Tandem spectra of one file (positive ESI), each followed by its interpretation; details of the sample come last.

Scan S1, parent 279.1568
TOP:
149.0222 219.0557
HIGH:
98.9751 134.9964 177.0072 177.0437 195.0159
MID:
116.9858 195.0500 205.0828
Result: Ion formula probably C16H23O4+. A better scan would help confirm this. Much of the strong signal is not assigned to this ion. Observed at 462 s.

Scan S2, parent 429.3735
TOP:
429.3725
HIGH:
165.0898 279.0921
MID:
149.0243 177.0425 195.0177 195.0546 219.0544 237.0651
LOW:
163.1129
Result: The ion is C29H49O2+. A better scan would help confirm this. Much of the strong signal is not assigned to this ion. Observed at 462 s.

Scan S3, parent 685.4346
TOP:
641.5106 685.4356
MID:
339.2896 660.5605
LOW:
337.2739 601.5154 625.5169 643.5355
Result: Ion formula probably C42H63NaO4P+. A better scan would help confirm this. Much of the strong signal is not assigned to this ion. Observed at 463 s.

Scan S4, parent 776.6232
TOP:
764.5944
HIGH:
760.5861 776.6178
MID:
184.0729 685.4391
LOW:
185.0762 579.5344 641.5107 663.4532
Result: Ion formula probably C43H87NO8P+. A better scan would help confirm this. Observed at 464 s.

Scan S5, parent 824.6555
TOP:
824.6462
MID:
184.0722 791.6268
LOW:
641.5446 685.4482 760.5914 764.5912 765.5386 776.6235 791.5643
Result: Tentatively the lipid PC O-40:4 (C48H90NO7P, [M+H]+). Observed at 464 s.

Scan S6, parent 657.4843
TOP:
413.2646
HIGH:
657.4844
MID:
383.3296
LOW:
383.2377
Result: Ion formula probably C39H70KO5+. Observed at 465 s.
Fragment ions: 383.3296: C27H43O+; 413.2646: C21H42KO5+; 657.4844: C39H70KO5+ (precursor)

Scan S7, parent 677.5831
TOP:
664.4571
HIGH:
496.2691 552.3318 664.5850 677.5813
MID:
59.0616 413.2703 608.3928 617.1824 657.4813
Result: The ion is C41H77N2O5+. Another ion of the same compound would help confirm this. Much of the strong signal is not assigned to this ion. Observed at 465 s.

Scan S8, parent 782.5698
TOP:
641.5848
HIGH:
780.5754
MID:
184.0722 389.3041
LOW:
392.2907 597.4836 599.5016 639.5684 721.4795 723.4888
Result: Probably PC 36:4, C44H80NO8P, as [M+H]+. Estimated probability 0.82. Observed at 466 s.
Fragment ions: 184.0722: C5H15NO4P+; 389.3041: C25H41O3+; 392.2907: C20H43NO4P+; 641.5848: C43H77O3+ (loss of CH4NO5P)

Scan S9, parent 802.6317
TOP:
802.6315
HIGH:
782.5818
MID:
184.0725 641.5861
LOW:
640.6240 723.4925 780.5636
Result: The ion is C45H89NO8P+. Observed at 466 s.

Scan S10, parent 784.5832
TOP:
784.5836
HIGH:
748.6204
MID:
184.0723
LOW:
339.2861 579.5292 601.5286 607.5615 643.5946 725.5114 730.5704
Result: Ion formula probably C44H83NO8P+. Estimated probability 0.79. Observed at 468 s.
Fragment ions: 184.0723: C5H15NO4P+; 339.2861: C21H39O3+; 725.5114: C41H74O8P+ (loss of C3H9N); 730.5704: C41H81NO7P+ (loss of C3H2O); 784.5836: C44H83NO8P+ (precursor)

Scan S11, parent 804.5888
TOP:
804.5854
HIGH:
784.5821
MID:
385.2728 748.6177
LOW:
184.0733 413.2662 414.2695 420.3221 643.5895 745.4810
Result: The ion is C47H83NO7P+. A better scan would help confirm this. Observed at 469 s.

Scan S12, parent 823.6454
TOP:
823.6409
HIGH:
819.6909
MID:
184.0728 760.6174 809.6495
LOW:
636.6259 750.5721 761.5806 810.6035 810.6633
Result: Ion formula probably C48H89NO7P+. What was isolated is the M+1 isotope of that ion. Observed at 471 s.

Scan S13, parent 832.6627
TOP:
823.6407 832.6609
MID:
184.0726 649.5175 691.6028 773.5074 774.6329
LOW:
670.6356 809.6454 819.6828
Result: Ion formula probably C50H91NO6P+. Another ion of the same compound would help confirm this. Observed at 471 s.

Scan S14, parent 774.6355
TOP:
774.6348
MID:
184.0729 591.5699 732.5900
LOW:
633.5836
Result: Probably PC O-36:1, C44H88NO7P, as [M+H]+. Estimated probability 0.83. Observed at 474 s.
Fragment ions: 184.0729: C5H15NO4P+; 591.5699: C39H75O3+ (loss of C5H14NO4P); 633.5836: C41H77O4+ (loss of C3H12NO3P); 732.5900: C41H83NO7P+ (loss of C3H6); 774.6348: C44H89NO7P+ (precursor)

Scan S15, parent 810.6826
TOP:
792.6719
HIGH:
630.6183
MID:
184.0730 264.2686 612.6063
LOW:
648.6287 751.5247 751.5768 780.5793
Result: Tentatively the lipid HexCer 42:2;O2 (C48H91NO8, [M+H]+). Estimated probability 0.55. Observed at 477 s.
Fragment ions: 264.2686: C18H34N+; 612.6063: C42H78NO+ (loss of C6H14O7); 630.6183: C42H80NO2+ (loss of C6H12O6); 648.6287: C42H82NO3+ (loss of C6H10O5); 792.6719: C48H90NO7+ (loss of H2O)

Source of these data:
Source: Mus musculus
Study design: Mouse dams were fed control, Mediterranean or Western high-fat diets, with or without bisphenol A, before and during pregnancy and lactation. Offspring were weaned onto control diet and their plasma was profiled by untargeted LC-MS at 10 months. The study asks whether prenatal diet affects metabolic programming.
Material: plasma
Treatment: maternal Mediterranean diet plus BPA
Time: 10 months
Dataset: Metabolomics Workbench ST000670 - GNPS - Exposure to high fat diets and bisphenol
